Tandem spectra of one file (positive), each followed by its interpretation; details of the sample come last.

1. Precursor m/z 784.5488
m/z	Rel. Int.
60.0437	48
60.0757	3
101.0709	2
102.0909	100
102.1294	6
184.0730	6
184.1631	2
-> Best ion formula, uncertain: C43H79NO9P+. Eluted at 9.8 min.
Peak assignments: 60.0437 C2H6NO+; 102.0909 C5H12NO+; 184.0730 C5H15NO4P+

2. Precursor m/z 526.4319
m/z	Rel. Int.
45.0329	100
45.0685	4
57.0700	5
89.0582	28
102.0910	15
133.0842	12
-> C27H60NO8+; most likely C27H56O8 as [M+NH4]+. No structure assigned. Eluted at 9.6 min.
Chance of each structure for C27H56O8 [M+NH4]+: CCCCCCCCCCCCCOCCOCCOCCOCCOCCOCCOCCO, p=0.21; none of these, p=0.79
Peak assignments: 45.0329 C2H5O+; 57.0700 C4H9+

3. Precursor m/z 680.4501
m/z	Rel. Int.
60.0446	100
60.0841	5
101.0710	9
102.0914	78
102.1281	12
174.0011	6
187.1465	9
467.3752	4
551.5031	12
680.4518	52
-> Best ion formula, uncertain: C34H67NO10P+. This scan alone may not settle the call. Eluted at 9.6 min.
Peak assignments: 187.1465 C14H19+; 680.4518 C34H67NO10P+ precursor

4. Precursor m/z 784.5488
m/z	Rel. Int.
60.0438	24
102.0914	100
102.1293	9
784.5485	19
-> Best ion formula, uncertain: C43H79NO9P+. Eluted at 9.7 min.
Peak assignments: 60.0438 C2H6NO+; 102.0914 C5H12NO+; 784.5485 C43H79NO9P+ precursor

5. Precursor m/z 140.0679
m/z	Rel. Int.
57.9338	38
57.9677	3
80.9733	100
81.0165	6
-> Best ion formula, uncertain: C5H11NNaO2+. This scan alone may not settle the call. Much of the strong signal is not assigned to this ion. Eluted at 9.9 min.

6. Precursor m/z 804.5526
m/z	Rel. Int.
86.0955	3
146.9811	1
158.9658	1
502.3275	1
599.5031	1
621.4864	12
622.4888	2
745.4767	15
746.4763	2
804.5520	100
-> C44H80NNaO8P+; most likely C44H80NO8P as [M+Na]+. No structure assigned. Eluted at 9.8 min.
Peak assignments: 86.0955 C5H12N+; 146.9811 C2H5NaO4P+; 745.4767 C41H71NaO8P+; 746.4763 C40H70NNaO8P+; 804.5520 C44H80NNaO8P+ precursor

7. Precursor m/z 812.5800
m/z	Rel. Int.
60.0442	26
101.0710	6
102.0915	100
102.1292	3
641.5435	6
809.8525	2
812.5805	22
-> By mass alone: 101.0710 C4H9N2O+, 60.0442 C2H6NO+. Eluted at 9.7 min.

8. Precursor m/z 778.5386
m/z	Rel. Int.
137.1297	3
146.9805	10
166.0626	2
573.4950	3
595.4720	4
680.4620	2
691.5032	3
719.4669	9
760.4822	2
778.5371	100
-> C42H78NNaO8P+; most likely C42H78NO8P as [M+Na]+. No structure assigned. Eluted at 9.8 min.
Peak assignments: 146.9805 C2H5NaO4P+; 778.5371 C42H78NNaO8P+ precursor

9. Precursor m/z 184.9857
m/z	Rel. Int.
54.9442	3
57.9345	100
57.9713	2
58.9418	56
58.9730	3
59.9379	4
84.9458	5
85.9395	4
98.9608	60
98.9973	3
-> Reads as inorganic or metal-containing ion. Eluted at 9.9 min.

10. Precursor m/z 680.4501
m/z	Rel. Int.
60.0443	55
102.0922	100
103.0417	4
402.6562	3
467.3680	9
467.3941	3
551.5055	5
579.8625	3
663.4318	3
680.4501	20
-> Best ion formula, uncertain: C34H67NO10P+. This scan alone may not settle the call. Eluted at 9.6 min.

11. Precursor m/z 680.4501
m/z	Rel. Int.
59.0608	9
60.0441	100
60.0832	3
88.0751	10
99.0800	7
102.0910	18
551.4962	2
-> Best ion formula, uncertain: C34H67NO10P+. This scan alone may not settle the call. Eluted at 9.6 min.
Peak assignments: 99.0800 C6H11O+

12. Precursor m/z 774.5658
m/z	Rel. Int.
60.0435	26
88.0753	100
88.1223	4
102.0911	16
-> Probably PS 36:0, C42H82NO10P, as [M+H-H2O]+. This scan alone may not settle the call. Eluted at 9.8 min.
Peak assignments: 60.0435 C2H6NO+; 88.0753 C4H10NO+; 102.0911 C5H12NO+

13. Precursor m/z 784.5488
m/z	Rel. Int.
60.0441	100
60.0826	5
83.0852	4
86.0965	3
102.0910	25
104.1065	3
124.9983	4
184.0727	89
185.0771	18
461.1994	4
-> Best ion formula, uncertain: C43H79NO9P+. Eluted at 9.8 min.
Peak assignments: 60.0441 C2H6NO+; 83.0852 C6H11+; 102.0910 C5H12NO+; 184.0727 C5H15NO4P+

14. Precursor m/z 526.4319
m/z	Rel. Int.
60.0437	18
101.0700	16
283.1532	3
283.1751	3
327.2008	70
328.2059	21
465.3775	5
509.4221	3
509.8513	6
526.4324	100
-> Ion formula C27H60NO8+; adduct and structure open. This scan alone may not settle the call. Eluted at 9.6 min.
Peak assignments: 327.2008 C14H31O8+; 465.3775 C25H53O7+; 526.4324 C27H60NO8+ precursor

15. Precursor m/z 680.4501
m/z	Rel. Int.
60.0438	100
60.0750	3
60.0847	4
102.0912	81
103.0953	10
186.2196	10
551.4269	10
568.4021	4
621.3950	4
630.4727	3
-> Best ion formula, uncertain: C34H67NO10P+. This scan alone may not settle the call. Eluted at 9.6 min.
Peak assignments: 551.4269 C33H59O6+

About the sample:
Sample origin: Thapsia garganica
Preparation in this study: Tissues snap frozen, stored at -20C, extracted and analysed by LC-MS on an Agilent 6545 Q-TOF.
Dataset: Thapsia Chemical Defense
Keywords: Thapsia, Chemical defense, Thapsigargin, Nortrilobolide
